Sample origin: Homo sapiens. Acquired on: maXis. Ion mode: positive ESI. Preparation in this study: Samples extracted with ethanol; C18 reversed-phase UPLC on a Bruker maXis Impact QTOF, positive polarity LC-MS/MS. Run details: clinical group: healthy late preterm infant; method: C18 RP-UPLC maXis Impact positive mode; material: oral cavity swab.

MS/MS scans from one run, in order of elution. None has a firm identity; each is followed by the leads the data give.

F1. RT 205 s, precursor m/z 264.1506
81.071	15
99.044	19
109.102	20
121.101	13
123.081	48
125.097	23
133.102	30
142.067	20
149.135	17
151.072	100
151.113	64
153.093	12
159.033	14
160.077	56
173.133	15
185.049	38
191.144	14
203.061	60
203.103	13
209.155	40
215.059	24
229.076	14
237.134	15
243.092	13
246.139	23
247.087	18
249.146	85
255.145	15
Best ion formula, uncertain: C12H23O6+. The selected precursor is its M+1 isotope peak.

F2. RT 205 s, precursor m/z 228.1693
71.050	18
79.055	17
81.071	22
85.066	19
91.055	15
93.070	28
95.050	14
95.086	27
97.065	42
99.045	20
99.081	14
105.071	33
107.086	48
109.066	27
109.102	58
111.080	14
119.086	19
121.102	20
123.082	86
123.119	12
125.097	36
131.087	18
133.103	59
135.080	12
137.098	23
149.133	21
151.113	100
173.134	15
Ion C13H23O3+, likely [M+H]+ of C13H22O3; structure open. The selected precursor is its M+1 isotope peak.

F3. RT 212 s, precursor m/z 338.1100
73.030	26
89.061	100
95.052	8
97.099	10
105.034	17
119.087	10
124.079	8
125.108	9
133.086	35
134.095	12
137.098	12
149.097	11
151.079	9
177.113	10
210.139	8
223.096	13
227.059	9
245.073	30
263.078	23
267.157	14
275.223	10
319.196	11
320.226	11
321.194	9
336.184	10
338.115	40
Mass differences fit C2H5NO2 to 263.078. Fragments with one fitting formula: 89.061 C4H9O2+, 73.030 C3H5O2+. No formula scored well. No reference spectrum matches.

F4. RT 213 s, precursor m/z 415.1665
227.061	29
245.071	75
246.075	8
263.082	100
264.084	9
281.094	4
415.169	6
Best ion formula, uncertain: C30H23O2+. May be an in-source fragment. Much of the strong signal is not assigned to this ion.

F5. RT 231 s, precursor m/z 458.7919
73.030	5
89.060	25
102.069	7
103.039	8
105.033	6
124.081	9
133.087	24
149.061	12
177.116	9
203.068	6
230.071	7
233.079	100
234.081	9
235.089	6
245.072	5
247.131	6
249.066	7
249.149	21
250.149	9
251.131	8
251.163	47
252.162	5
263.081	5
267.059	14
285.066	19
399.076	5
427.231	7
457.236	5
Fragments with one fitting formula: 103.039 C4H7O3+, 89.060 C4H9O2+, 73.030 C3H5O2+. No formula scored well. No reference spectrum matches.

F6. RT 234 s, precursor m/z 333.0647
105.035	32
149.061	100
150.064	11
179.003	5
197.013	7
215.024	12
[M+Na]+ of C12H14N4O4S, probably Sulfadimethoxine, COc1cc(NS(=O)(=O)c2ccc(N)cc2)nc(OC)n1. This ion alone may not settle the call.

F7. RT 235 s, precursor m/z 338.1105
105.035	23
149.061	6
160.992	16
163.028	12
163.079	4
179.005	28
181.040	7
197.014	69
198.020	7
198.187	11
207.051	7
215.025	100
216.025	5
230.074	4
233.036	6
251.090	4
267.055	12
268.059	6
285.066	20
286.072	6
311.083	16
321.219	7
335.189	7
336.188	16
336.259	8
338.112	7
Best ion formula, uncertain: C18H18NaO5+. The selected precursor is its M+1 isotope peak.

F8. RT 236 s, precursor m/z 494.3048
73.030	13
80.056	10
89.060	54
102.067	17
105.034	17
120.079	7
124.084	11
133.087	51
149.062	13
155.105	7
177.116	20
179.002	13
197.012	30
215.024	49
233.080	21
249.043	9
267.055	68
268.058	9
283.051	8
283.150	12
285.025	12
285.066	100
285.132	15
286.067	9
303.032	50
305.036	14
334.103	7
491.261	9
Fragments with one fitting formula: 89.060 C4H9O2+, 73.030 C3H5O2+. No formula scored well. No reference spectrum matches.

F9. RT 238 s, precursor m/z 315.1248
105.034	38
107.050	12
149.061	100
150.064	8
[M+H]+ of C18H18O5; probably Diethylene glycol dibenzoate, O=C(OCCOCCOC(=O)c1ccccc1)c1ccccc1 or a near isomer.
Ranked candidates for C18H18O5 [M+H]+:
Diethylene glycol dibenzoate, O=C(OCCOCCOC(=O)c1ccccc1)c1ccccc1 0.48
not listed 0.52

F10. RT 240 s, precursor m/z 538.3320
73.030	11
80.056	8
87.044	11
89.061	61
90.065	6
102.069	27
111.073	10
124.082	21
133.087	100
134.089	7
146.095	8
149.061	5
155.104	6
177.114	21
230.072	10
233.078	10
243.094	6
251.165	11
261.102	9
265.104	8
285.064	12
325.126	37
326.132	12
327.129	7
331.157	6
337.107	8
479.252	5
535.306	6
Fragments with one fitting formula: 89.061 C4H9O2+, 87.044 C4H7O2+, 73.030 C3H5O2+. No formula scored well. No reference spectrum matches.

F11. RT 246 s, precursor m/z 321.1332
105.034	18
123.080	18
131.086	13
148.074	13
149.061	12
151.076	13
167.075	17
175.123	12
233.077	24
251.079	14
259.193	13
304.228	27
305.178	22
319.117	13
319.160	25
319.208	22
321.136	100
Ion formula C15H22NaO6+; adduct and structure open. A better scan would help confirm this.

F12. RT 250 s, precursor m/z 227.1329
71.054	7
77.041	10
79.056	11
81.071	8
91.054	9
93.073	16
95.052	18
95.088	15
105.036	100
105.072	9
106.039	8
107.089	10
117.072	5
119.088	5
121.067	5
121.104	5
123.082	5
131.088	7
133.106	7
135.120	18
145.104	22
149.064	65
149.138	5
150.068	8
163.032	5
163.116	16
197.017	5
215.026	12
Fragments with one fitting formula: 95.088 C7H11+, 81.071 C6H9+, 79.056 C6H7+. No formula scored well. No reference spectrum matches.

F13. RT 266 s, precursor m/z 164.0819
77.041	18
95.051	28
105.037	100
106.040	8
Best ion formula, uncertain: C8H10N3O+. Much of the strong signal is not assigned to this ion.

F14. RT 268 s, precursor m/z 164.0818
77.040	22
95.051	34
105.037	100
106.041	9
Best ion formula, uncertain: C8H10N3O+. Much of the strong signal is not assigned to this ion.

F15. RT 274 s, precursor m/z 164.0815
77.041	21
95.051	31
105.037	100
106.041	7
Best ion formula, uncertain: C8H10N3O+. Much of the strong signal is not assigned to this ion.
